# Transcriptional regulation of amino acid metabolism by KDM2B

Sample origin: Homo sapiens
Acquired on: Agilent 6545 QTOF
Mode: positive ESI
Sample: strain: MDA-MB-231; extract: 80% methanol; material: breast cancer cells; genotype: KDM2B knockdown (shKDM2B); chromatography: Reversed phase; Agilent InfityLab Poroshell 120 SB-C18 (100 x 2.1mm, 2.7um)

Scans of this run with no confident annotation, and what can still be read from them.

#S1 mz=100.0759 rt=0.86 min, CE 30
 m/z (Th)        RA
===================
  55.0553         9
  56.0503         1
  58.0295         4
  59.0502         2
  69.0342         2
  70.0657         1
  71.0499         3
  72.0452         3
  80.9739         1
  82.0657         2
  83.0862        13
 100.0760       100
Tentative composition C5H10NO+.
Peak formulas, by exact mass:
- 100.0760 = C5H10NO+ precursor
- 82.0657 = C5H8N+
- 72.0452 = C3H6NO+
- 71.0499 = C4H7O+
- 70.0657 = C4H8N+
- 69.0342 = C4H5O+
- 59.0502 = C3H7O+
- 58.0295 = C2H4NO+
- 56.0503 = C3H6N+
- 55.0553 = C4H7+

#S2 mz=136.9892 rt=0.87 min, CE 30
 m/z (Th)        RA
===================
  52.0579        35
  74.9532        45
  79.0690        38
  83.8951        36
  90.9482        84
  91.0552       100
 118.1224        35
Reads as inorganic or metal-containing ion. This scan alone may not settle the call.

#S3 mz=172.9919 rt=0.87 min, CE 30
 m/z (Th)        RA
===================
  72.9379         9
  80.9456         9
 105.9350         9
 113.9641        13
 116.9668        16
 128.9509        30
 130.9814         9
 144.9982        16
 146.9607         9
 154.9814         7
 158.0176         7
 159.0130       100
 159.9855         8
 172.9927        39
Reads as inorganic or metal-containing ion.

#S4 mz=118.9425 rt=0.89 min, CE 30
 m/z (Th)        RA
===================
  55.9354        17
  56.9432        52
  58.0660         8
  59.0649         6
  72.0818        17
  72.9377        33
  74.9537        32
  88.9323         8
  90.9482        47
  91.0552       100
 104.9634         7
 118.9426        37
Likely iron adduct ion: FeCH3O3+.

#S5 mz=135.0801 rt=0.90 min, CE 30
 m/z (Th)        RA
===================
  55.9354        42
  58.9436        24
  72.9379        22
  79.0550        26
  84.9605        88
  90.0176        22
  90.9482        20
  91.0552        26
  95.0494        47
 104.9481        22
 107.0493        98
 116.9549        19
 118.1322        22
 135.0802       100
Ion formula C9H11O+; adduct and structure open.

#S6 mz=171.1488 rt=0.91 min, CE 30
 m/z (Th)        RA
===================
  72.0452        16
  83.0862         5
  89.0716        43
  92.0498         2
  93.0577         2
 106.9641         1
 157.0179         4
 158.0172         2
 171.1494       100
Tentatively 3-Cyclohexyl-1,1-dimethylurea, CN(C)C(=O)NC1CCCCC1 (C9H18N2O, [M+H]+).
Peak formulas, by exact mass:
- 171.1494 = C9H19N2O+ precursor
- 92.0498 = C6H6N+
- 89.0716 = C3H9N2O+
- 83.0862 = C6H11+
- 72.0452 = C3H6NO+
Possible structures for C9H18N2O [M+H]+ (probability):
- 3-Cyclohexyl-1,1-dimethylurea, CN(C)C(=O)NC1CCCCC1, p=0.64
- not listed, p=0.36

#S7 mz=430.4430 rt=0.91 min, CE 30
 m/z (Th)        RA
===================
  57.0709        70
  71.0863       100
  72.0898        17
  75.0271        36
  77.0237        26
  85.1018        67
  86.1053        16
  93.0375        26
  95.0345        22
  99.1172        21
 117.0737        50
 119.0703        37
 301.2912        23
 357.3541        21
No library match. Formula: undetermined. Low-mass fragments fit 119.0703 C5H11O3+, 99.1172 C7H15+, 85.1018 C6H13+, 77.0237 C2H5O3+, 71.0863 C5H11+.

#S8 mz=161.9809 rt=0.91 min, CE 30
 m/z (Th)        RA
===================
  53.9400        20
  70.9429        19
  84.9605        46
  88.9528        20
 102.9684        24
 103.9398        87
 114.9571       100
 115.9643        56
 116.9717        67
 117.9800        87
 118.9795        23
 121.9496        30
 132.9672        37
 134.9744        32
Reads as inorganic or metal-containing ion.

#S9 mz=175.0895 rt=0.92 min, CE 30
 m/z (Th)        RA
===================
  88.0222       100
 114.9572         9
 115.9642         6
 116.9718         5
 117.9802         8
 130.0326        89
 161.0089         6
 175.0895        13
Ion C7H15N2OS+, likely [M+H]+ of C7H14N2OS; structure open.
Peak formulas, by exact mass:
- 175.0895 = C7H15N2OS+ precursor
- 130.0326 = C5H8NOS+
- 88.0222 = C3H6NS+
Possible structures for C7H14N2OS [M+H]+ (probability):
- N,N-dimethylmorpholine-4-carbothioamide, CN(C)C(=S)N1CCOCC1, p=0.37
- not listed, p=0.63

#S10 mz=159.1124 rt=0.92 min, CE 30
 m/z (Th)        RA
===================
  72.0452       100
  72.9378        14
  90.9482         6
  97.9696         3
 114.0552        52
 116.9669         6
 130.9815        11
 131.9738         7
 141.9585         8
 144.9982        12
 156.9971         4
[M+H]+ of C7H14N2O2; a weak lead is N,N-dimethylmorpholine-4-carboxamide, CN(C)C(=O)N1CCOCC1 or something close to it.
Peak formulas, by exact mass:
- 114.0552 = C5H8NO2+
- 72.0452 = C3H6NO+
Possible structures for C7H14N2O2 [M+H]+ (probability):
- N,N-dimethylmorpholine-4-carboxamide, CN(C)C(=O)N1CCOCC1, p=0.40
- not listed, p=0.60

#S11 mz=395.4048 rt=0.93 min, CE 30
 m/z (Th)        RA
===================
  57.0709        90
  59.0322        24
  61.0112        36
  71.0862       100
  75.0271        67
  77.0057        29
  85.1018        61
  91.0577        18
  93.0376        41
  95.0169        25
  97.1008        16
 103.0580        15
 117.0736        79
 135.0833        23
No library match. Formula: undetermined. Low-mass fragments fit 85.1018 C6H13+, 71.0862 C5H11+.

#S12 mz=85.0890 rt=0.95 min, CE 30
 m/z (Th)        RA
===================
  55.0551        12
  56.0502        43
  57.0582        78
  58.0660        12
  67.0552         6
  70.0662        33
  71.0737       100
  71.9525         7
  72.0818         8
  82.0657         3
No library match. Formula: undetermined. Mass differences fit C2H4 to 57.0582. Low-mass fragments fit 56.0502 C3H6N+.

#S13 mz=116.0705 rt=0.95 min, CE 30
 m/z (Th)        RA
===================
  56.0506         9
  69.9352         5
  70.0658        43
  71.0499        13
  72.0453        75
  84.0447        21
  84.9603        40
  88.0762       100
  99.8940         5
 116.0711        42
Ion C5H10NO2+, likely [M+H]+ of C5H9NO2; structure open.
Peak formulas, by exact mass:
- 116.0711 = C5H10NO2+ precursor
- 88.0762 = C4H10NO+
- 84.0447 = C4H6NO+
- 72.0453 = C3H6NO+
- 71.0499 = C4H7O+
- 70.0658 = C4H8N+
- 56.0506 = C3H6N+

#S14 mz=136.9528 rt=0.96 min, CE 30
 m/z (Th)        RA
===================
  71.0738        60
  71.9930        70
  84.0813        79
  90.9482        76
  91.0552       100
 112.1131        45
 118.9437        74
Likely iron adduct ion: FeCH5O4+. This scan alone may not settle the call.

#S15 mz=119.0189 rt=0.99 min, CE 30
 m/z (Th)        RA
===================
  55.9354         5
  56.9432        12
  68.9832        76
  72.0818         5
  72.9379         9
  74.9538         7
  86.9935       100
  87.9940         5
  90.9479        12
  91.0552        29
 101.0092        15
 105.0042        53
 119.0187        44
Likely magnesium adduct ion: MgC2H7O4+.

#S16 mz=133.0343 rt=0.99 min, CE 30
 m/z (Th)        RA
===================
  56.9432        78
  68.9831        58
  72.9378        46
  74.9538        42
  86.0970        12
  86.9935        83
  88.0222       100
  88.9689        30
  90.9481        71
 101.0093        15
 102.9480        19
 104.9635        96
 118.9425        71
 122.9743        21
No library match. Formula: undetermined. Mass differences fit CH4O to 101.0093, C2H6O to 86.9935.

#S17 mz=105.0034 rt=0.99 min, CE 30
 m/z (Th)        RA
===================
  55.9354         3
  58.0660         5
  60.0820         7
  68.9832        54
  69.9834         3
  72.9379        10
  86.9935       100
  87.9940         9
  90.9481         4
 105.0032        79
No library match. Formula: undetermined. Mass differences fit H2O to 86.9935, 2 H2O to 68.9832.

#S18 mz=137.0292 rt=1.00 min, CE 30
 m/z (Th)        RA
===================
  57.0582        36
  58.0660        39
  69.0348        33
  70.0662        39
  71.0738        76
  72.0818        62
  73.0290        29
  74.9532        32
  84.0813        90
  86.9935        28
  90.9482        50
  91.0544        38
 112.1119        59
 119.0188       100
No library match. Formula: undetermined. Mass differences fit H2O to 119.0188. Low-mass fragments fit 91.0544 C7H7+, 73.0290 C3H5O2+.

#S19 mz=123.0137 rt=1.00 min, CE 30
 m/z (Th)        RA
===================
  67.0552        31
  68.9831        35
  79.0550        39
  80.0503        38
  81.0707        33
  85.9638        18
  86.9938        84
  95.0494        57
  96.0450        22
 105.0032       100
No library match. Formula: undetermined. Mass differences fit H2O to 105.0032, 2 H2O to 86.9938, 3 H2O to 68.9831.

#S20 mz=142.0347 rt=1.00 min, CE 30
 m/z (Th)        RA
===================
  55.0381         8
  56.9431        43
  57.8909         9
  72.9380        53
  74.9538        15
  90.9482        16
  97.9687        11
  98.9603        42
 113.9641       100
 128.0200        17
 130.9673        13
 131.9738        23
Reads as inorganic or metal-containing ion.

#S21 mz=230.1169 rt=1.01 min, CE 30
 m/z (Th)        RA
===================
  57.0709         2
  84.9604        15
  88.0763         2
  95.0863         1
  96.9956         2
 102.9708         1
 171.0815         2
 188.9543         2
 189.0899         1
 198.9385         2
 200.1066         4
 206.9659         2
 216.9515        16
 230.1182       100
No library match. Formula: undetermined. Mass differences fit CH2O to 200.1066. Low-mass fragments fit 95.0863 C7H11+, 88.0763 C4H10NO+.

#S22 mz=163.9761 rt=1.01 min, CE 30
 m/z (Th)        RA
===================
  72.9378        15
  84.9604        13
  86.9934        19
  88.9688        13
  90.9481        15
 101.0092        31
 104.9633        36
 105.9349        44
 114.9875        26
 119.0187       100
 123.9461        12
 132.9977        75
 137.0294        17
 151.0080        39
Reads as inorganic or metal-containing ion. This scan alone may not settle the call.

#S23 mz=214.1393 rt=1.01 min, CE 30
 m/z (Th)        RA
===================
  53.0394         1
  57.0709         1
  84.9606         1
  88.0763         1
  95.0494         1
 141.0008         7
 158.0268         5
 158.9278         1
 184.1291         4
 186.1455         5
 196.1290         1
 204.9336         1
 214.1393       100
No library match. Formula: undetermined. Mass differences fit CO to 186.1455, CH2O to 184.1291.

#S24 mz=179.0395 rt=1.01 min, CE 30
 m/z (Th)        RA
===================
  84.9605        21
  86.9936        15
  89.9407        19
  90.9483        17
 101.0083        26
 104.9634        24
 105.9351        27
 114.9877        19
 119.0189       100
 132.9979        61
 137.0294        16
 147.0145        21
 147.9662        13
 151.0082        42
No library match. Formula: undetermined. Mass differences fit C2H4 to 151.0082, CH4O to 147.0145, C2H6O to 132.9979, C2H4O2 to 119.0189.

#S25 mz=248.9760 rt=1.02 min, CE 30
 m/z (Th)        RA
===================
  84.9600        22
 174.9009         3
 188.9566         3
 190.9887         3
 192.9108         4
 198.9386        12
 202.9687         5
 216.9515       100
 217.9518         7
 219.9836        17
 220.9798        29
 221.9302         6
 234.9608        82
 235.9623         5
Reads as inorganic or metal-containing ion.

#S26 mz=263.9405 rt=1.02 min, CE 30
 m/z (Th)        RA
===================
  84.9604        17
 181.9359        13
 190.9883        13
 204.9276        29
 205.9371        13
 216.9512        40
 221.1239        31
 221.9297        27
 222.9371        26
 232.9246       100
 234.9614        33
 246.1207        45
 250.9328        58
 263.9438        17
Reads as inorganic or metal-containing ion.

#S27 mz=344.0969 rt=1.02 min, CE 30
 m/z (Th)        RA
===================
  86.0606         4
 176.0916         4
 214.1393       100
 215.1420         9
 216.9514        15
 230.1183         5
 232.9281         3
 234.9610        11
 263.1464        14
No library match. Tentative formulas, best first: C15H22NO4S2+ (score 0.19, explains 39%).

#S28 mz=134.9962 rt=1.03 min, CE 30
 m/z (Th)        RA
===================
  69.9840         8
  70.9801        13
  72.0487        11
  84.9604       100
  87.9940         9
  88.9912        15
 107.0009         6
Reads as inorganic or metal-containing ion.

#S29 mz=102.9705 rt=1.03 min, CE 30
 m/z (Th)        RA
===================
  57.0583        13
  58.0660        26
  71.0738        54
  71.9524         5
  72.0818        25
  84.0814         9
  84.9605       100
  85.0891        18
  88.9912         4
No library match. Formula: undetermined. Mass differences fit H2O to 84.9605.
